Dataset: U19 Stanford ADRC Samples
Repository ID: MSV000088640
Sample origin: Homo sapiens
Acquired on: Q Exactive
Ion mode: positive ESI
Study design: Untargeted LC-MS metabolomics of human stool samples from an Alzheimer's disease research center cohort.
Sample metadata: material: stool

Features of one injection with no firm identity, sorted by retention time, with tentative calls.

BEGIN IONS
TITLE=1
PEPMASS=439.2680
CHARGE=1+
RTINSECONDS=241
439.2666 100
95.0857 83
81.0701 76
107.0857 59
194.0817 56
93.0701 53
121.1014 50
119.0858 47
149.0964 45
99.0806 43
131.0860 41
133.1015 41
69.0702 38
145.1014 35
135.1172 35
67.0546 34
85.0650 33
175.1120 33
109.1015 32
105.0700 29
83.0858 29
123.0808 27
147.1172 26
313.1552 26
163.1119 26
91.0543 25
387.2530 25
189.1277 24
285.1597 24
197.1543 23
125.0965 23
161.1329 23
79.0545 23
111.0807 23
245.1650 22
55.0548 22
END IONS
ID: Small ions: 163.1119 C11H15O+, 161.1329 C12H17+, 149.0964 C10H13O+, 147.1172 C11H15+, 145.1014 C11H13+, 135.1172 C10H15+, 133.1015 C10H13+, 131.0860 C10H11+, 125.0965 C8H13O+, 123.0808 C8H11O+, 121.1014 C9H13+, 119.0858 C9H11+, 111.0807 C7H11O+, 109.1015 C8H13+, 107.0857 C8H11+, 105.0700 C8H9+, 99.0806 C6H11O+, 95.0857 C7H11+, 93.0701 C7H9+, 91.0543 C7H7+, 85.0650 C5H9O+, 83.0858 C6H11+, 81.0701 C6H9+, 79.0545 C6H7+, 69.0702 C5H9+, 67.0546 C5H7+, 55.0548 C4H7+. Possible markers: 91.0543 (benzyl or tropylium). Tentative formulas, best first: C24H39O7+ (94% of fragment height). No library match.

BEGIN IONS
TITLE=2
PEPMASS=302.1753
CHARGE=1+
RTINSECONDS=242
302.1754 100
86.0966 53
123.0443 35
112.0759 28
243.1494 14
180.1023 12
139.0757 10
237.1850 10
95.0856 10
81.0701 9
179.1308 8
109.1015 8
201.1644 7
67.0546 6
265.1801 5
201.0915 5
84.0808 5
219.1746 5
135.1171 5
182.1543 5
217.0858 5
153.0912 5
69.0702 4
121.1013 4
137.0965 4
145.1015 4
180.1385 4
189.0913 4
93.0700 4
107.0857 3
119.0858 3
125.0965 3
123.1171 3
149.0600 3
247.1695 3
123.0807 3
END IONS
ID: C18H24NO3+; most likely C18H23NO3 as [M+H]+. No structure assigned. A better scan would help confirm this. (p = 0.78).
Candidates for C18H23NO3 [M+H]+, with the chance of each: 0.15 O=C(C=CC=CCCc1ccc(O)c(O)c1)N1CCCCC1 (in silico); 0.85 none of these
Assigned peaks: 67.0546 C5H7+; 69.0702 C5H9+; 81.0701 C6H9+; 84.0808 C5H10N+; 86.0966 C5H12N+; 93.0700 C7H9+; 95.0856 C7H11+; 107.0857 C8H11+; 109.1015 C8H13+; 112.0759 C6H10NO+; 119.0858 C9H11+; 121.1013 C9H13+; 123.0443 C7H7O2+; 123.0807 C8H11O+; 123.1171 C9H15+; 125.0965 C8H13O+; 135.1171 C10H15+; 137.0965 C9H13O+; 139.0757 C8H11O2+; 145.1015 C11H13+; 149.0600 C9H9O2+; 153.0912 C9H13O2+; 179.1308 C11H17NO+•; 180.1023 C10H14NO2+; 180.1385 C11H18NO+; 182.1543 C11H20NO+; 189.0913 C12H13O2+; 201.0915 C13H13O2+; 201.1644 C15H21+; 217.0858 C13H13O3+; 219.1746 C15H23O+; 247.1695 C16H23O2+; 302.1754 C18H24NO3+ (precursor)

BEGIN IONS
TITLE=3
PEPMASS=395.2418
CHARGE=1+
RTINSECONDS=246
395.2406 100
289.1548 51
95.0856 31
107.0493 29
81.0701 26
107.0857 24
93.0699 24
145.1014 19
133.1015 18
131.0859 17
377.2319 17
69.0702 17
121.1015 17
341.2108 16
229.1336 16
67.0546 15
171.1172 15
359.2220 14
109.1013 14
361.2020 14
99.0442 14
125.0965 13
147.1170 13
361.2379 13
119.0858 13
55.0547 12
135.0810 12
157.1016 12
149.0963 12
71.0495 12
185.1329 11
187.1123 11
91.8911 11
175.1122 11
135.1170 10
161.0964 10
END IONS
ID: Precursor loses H2O to 377.2319, 2 H2O to 359.2220, 3 H2O to 341.2108. Small ions: 171.1172 C13H15+, 157.1016 C12H13+, 149.0963 C10H13O+, 147.1170 C11H15+, 145.1014 C11H13+, 135.1170 C10H15+, 135.0810 C9H11O+, 133.1015 C10H13+, 131.0859 C10H11+, 125.0965 C8H13O+, 121.1015 C9H13+, 119.0858 C9H11+, 109.1013 C8H13+, 107.0857 C8H11+, 107.0493 C7H7O+, 99.0442 C5H7O2+, 95.0856 C7H11+, 93.0699 C7H9+, 81.0701 C6H9+, 71.0495 C4H7O+, 69.0702 C5H9+, 67.0546 C5H7+, 55.0547 C4H7+. Formula: undetermined. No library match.

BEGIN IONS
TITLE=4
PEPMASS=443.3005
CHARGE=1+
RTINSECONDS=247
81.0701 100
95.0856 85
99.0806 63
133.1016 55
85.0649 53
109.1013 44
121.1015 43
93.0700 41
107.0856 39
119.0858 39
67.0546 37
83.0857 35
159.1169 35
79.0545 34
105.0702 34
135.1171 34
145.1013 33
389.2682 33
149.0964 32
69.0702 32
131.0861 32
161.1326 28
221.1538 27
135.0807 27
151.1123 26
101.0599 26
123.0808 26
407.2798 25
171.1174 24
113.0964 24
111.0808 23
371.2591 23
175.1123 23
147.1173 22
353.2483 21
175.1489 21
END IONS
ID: Ion formula probably C24H43O7+. A better scan would help confirm this. (p = 0.64).
Assigned peaks: 67.0546 C5H7+; 69.0702 C5H9+; 79.0545 C6H7+; 81.0701 C6H9+; 83.0857 C6H11+; 85.0649 C5H9O+; 93.0700 C7H9+; 95.0856 C7H11+; 99.0806 C6H11O+; 101.0599 C5H9O2+; 105.0702 C8H9+; 107.0856 C8H11+; 109.1013 C8H13+; 111.0808 C7H11O+; 113.0964 C7H13O+; 119.0858 C9H11+; 121.1015 C9H13+; 123.0808 C8H11O+; 131.0861 C10H11+; 133.1016 C10H13+; 135.0807 C9H11O+; 135.1171 C10H15+; 145.1013 C11H13+; 147.1173 C11H15+; 149.0964 C10H13O+; 151.1123 C10H15O+; 159.1169 C12H15+; 161.1326 C12H17+; 171.1174 C13H15+; 175.1123 C12H15O+; 175.1489 C13H19+; 221.1538 C14H21O2+; 353.2483 C24H33O2+; 371.2591 C24H35O3+; 389.2682 C24H37O4+; 407.2798 C24H39O5+

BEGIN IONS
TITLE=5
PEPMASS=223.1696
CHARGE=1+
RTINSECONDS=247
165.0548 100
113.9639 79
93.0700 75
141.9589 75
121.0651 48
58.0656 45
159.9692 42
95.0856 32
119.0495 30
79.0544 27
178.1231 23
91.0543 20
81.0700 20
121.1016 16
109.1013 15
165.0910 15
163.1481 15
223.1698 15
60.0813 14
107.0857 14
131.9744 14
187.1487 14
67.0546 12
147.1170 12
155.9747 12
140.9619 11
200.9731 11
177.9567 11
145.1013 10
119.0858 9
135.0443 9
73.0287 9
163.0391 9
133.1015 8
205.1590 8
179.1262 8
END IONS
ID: Ion formula probably C14H23O2+.

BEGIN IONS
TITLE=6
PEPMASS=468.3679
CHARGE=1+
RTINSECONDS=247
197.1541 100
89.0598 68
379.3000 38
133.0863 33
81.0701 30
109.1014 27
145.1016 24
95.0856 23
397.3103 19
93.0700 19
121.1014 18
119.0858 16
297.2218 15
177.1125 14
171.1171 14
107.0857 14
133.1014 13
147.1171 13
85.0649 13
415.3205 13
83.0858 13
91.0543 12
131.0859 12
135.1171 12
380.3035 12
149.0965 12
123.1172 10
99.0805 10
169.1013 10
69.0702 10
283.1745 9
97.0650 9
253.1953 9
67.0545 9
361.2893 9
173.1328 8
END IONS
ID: Ion formula probably C27H50NO5+. (p = 0.81).
Candidates for C27H46O5 [M+NH4]+, with the chance of each: 0.19 CCC1C(O)C2C(CC(O)C3(C)C(C(C)CC(C)C(=O)O)CCC23)C2(C)CCC(O)CC12; 0.81 none of these
Assigned peaks: 67.0545 C5H7+; 69.0702 C5H9+; 81.0701 C6H9+; 83.0858 C6H11+; 85.0649 C5H9O+; 91.0543 C7H7+; 93.0700 C7H9+; 95.0856 C7H11+; 97.0650 C6H9O+; 99.0805 C6H11O+; 107.0857 C8H11+; 109.1014 C8H13+; 119.0858 C9H11+; 121.1014 C9H13+; 123.1172 C9H15+; 131.0859 C10H11+; 133.1014 C10H13+; 135.1171 C10H15+; 145.1016 C11H13+; 147.1171 C11H15+; 149.0965 C10H13O+; 169.1013 C13H13+; 171.1171 C13H15+; 173.1328 C13H17+; 197.1541 C12H21O2+; 253.1953 C19H25+; 379.3000 C27H39O+; 397.3103 C27H41O2+; 415.3205 C27H43O3+

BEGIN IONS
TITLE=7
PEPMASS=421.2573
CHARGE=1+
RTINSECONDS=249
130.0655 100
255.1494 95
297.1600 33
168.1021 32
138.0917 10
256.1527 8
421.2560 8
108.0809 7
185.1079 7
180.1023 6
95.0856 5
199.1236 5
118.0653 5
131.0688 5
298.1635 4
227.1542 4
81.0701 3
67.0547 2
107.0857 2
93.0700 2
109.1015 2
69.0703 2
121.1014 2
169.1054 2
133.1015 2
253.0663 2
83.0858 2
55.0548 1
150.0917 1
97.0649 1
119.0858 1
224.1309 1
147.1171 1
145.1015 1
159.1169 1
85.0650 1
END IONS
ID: Small ions: 138.0917 C8H12NO+, 130.0655 C9H8N+, 108.0809 C7H10N+, 95.0856 C7H11+. Possible markers: 130.0655 (indole methylene). Formula: undetermined. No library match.

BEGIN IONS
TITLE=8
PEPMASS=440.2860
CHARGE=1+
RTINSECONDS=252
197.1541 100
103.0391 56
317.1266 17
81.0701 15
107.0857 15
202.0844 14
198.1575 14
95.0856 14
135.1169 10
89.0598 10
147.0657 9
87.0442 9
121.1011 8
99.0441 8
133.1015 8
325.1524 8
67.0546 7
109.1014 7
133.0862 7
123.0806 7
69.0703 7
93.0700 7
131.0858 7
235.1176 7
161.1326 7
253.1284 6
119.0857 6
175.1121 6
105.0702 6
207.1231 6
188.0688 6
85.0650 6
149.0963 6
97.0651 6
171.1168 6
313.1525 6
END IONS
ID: C20H42NO9+; most likely C20H38O9 as [M+NH4]+. No structure assigned. (p = 0.77).
Assigned peaks: 67.0546 C5H7+; 69.0703 C5H9+; 81.0701 C6H9+; 85.0650 C5H9O+; 87.0442 C4H7O2+; 89.0598 C4H9O2+; 93.0700 C7H9+; 95.0856 C7H11+; 97.0651 C6H9O+; 99.0441 C5H7O2+; 103.0391 C4H7O3+; 105.0702 C8H9+; 107.0857 C8H11+; 109.1014 C8H13+; 119.0857 C9H11+; 121.1011 C9H13+; 123.0806 C8H11O+; 131.0858 C10H11+; 133.0862 C6H13O3+; 133.1015 C10H13+; 135.1169 C10H15+; 147.0657 C6H11O4+; 149.0963 C10H13O+; 161.1326 C12H17+; 171.1168 C13H15+; 175.1121 C12H15O+; 197.1541 C12H21O2+; 207.1231 C9H19O5+; 235.1176 C10H19O6+; 253.1284 C10H21O7+

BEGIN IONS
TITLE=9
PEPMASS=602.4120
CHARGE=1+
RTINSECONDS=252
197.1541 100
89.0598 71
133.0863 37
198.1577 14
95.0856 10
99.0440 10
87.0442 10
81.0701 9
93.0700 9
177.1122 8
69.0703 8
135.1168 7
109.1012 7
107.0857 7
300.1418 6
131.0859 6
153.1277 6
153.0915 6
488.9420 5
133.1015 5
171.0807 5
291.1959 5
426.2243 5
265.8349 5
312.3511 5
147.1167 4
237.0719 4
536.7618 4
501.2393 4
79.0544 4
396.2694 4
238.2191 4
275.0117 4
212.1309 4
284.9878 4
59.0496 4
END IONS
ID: Small ions: 153.1277 C10H17O+, 153.0915 C9H13O2+, 135.1168 C10H15+, 133.0863 C6H13O3+, 131.0859 C10H11+, 109.1012 C8H13+, 107.0857 C8H11+, 99.0440 C5H7O2+, 95.0856 C7H11+, 93.0700 C7H9+, 89.0598 C4H9O2+, 87.0442 C4H7O2+, 81.0701 C6H9+, 69.0703 C5H9+. Possible markers: 133.0863 (polyethylene glycol unit), 89.0598 (polyethylene glycol unit). Tentative formulas, best first: C28H60NO12+ (92% of fragment height). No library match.

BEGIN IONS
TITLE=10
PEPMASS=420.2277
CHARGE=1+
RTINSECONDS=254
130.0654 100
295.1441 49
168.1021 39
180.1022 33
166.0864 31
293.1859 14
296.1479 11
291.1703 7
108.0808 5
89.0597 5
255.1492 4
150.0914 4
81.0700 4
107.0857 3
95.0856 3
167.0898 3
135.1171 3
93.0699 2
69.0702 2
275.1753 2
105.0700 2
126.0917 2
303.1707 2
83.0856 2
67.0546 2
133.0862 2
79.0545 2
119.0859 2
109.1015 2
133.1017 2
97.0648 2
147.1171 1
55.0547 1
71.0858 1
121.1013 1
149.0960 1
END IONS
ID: C25H30N3O3+; most likely C25H29N3O3 as [M+H]+. No structure assigned. A better scan would help confirm this. (p = 0.74).
Assigned peaks: 108.0808 C7H10N+; 130.0654 C9H8N+; 166.0864 C9H12NO2+; 168.1021 C9H14NO2+; 180.1022 C10H14NO2+; 255.1492 C16H19N2O+; 291.1703 C16H23N2O3+; 293.1859 C16H25N2O3+; 295.1441 C18H19N2O2+

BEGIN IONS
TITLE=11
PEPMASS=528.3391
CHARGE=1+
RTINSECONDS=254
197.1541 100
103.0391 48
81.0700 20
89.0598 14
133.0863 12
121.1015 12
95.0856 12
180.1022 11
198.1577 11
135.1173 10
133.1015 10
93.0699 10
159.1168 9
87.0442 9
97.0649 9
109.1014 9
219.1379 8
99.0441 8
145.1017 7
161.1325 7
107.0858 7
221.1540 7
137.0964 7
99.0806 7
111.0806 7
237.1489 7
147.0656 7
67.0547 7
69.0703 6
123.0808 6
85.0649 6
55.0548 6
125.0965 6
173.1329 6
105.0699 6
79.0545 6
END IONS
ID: C24H50NO11+; most likely C24H46O11 as [M+NH4]+. No structure assigned. (p = 0.87).
Assigned peaks: 55.0548 C4H7+; 67.0547 C5H7+; 69.0703 C5H9+; 79.0545 C6H7+; 81.0700 C6H9+; 85.0649 C5H9O+; 87.0442 C4H7O2+; 89.0598 C4H9O2+; 93.0699 C7H9+; 95.0856 C7H11+; 97.0649 C6H9O+; 99.0441 C5H7O2+; 99.0806 C6H11O+; 103.0391 C4H7O3+; 105.0699 C8H9+; 107.0858 C8H11+; 109.1014 C8H13+; 111.0806 C7H11O+; 121.1015 C9H13+; 123.0808 C8H11O+; 125.0965 C8H13O+; 133.0863 C6H13O3+; 133.1015 C10H13+; 135.1173 C10H15+; 137.0964 C9H13O+; 145.1017 C11H13+; 147.0656 C6H11O4+; 159.1168 C12H15+; 161.1325 C12H17+; 173.1329 C13H17+; 180.1022 C10H14NO2+; 197.1541 C12H21O2+; 219.1379 C14H19O2+; 221.1540 C14H21O2+; 237.1489 C14H21O3+

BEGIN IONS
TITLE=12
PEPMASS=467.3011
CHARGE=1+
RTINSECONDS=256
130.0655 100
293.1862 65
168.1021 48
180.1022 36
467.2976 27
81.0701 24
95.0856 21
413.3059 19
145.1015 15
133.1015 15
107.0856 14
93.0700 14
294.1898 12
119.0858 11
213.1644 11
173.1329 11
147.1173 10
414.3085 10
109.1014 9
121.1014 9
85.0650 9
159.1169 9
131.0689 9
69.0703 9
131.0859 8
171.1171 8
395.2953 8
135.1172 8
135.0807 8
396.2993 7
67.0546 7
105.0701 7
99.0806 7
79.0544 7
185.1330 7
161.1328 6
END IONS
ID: Small ions: 173.1329 C13H17+, 171.1171 C13H15+, 161.1328 C12H17+, 159.1169 C12H15+, 147.1173 C11H15+, 145.1015 C11H13+, 135.1172 C10H15+, 135.0807 C9H11O+, 133.1015 C10H13+, 131.0859 C10H11+, 130.0655 C9H8N+, 121.1014 C9H13+, 119.0858 C9H11+, 109.1014 C8H13+, 107.0856 C8H11+, 105.0701 C8H9+, 99.0806 C6H11O+, 95.0856 C7H11+, 93.0700 C7H9+, 85.0650 C5H9O+, 81.0701 C6H9+, 79.0544 C6H7+, 69.0703 C5H9+, 67.0546 C5H7+. Possible markers: 130.0655 (indole methylene). Formula: undetermined. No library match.

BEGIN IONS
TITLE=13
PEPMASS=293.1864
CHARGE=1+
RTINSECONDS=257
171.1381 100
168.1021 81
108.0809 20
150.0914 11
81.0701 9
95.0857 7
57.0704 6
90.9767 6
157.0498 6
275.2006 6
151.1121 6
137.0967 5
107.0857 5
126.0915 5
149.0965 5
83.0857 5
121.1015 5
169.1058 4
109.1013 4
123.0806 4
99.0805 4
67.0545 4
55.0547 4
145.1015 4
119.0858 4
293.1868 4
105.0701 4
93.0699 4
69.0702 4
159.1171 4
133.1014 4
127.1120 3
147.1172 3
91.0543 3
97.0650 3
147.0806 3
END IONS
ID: The ion is C16H25N2O3+. A better scan would help confirm this. (p = 0.92).
Assigned peaks: 57.0704 C4H9+; 67.0545 C5H7+; 81.0701 C6H9+; 83.0857 C6H11+; 95.0857 C7H11+; 99.0805 C6H11O+; 107.0857 C8H11+; 108.0809 C7H10N+; 109.1013 C8H13+; 121.1015 C9H13+; 123.0806 C8H11O+; 126.0915 C7H12NO+; 137.0967 C9H13O+; 149.0965 C10H13O+; 150.0914 C9H12NO+; 151.1121 C10H15O+; 168.1021 C9H14NO2+; 171.1381 C10H19O2+; 293.1868 C16H25N2O3+ (precursor)

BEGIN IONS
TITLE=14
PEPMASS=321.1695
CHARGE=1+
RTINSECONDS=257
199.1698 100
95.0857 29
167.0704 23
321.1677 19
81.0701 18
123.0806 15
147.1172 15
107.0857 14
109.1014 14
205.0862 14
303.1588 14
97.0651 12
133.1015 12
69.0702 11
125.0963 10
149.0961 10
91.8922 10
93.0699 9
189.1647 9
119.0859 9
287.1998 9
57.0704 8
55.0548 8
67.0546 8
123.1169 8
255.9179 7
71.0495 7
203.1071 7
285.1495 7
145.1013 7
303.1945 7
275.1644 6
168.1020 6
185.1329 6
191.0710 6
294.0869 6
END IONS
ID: C18H25O5+; most likely C18H24O5 as [M+H]+. No structure assigned. (p = 0.85).
Candidates for C18H24O5 [M+H]+, with the chance of each: 0.17 Zearalanone, CC1CCCC(=O)CCCCCc2cc(O)cc(O)c2C(=O)O1; 0.83 none of these
Assigned peaks: 55.0548 C4H7+; 57.0704 C4H9+; 67.0546 C5H7+; 69.0702 C5H9+; 71.0495 C4H7O+; 81.0701 C6H9+; 93.0699 C7H9+; 95.0857 C7H11+; 97.0651 C6H9O+; 107.0857 C8H11+; 109.1014 C8H13+; 119.0859 C9H11+; 123.0806 C8H11O+; 123.1169 C9H15+; 125.0963 C8H13O+; 133.1015 C10H13+; 145.1013 C11H13+; 147.1172 C11H15+; 149.0961 C10H13O+; 167.0704 C9H11O3+; 185.1329 C14H17+; 189.1647 C14H21+; 191.0710 C11H11O3+; 203.1071 C13H15O2+; 205.0862 C12H13O3+; 275.1644 C17H23O3+; 285.1495 C18H21O3+; 303.1588 C18H23O4+; 321.1677 C18H25O5+ (precursor)

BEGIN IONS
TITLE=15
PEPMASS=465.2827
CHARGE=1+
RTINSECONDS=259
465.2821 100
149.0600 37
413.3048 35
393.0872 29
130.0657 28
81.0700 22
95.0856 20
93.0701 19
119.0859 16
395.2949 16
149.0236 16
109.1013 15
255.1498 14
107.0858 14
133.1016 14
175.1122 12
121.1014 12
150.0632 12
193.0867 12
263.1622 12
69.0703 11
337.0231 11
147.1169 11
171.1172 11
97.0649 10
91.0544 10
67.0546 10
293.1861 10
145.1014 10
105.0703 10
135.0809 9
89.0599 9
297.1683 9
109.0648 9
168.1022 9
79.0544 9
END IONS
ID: Ion formula probably C24H42NaO7+. This ion alone may not settle the call. (p = 0.70).
Assigned peaks: 67.0546 C5H7+; 69.0703 C5H9+; 79.0544 C6H7+; 81.0700 C6H9+; 91.0544 C7H7+; 93.0701 C7H9+; 95.0856 C7H11+; 97.0649 C6H9O+; 105.0703 C8H9+; 107.0858 C8H11+; 109.0648 C7H9O+; 109.1013 C8H13+; 119.0859 C9H11+; 121.1014 C9H13+; 133.1016 C10H13+; 135.0809 C9H11O+; 145.1014 C11H13+; 147.1169 C11H15+; 149.0236 C8H5O3+; 149.0600 C9H9O2+; 171.1172 C13H15+; 175.1122 C12H15O+; 193.0867 C11H13O3+; 263.1622 C14H24NaO3+; 297.1683 C14H26NaO5+; 465.2821 C24H42NaO7+ (precursor)

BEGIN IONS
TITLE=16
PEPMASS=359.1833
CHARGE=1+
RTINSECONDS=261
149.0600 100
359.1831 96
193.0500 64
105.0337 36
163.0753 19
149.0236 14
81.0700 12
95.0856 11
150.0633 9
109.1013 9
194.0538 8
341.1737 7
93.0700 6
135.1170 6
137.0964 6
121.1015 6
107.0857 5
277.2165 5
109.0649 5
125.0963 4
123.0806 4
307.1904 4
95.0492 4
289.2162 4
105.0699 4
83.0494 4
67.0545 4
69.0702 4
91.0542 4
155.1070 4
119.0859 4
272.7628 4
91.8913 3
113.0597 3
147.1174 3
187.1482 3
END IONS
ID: Ion formula probably C19H28NaO5+. (p = 0.58).
Assigned peaks: 81.0700 C6H9+; 93.0700 C7H9+; 95.0492 C6H7O+; 95.0856 C7H11+; 105.0337 C7H5O+; 105.0699 C8H9+; 107.0857 C8H11+; 109.0649 C7H9O+; 109.1013 C8H13+; 121.1015 C9H13+; 123.0806 C8H11O+; 125.0963 C8H13O+; 135.1170 C10H15+; 137.0964 C9H13O+; 149.0236 C8H5O3+; 149.0600 C9H9O2+; 163.0753 C10H11O2+; 193.0500 C10H9O4+; 307.1904 C18H27O4+; 341.1737 C19H26NaO4+; 359.1831 C19H28NaO5+ (precursor)
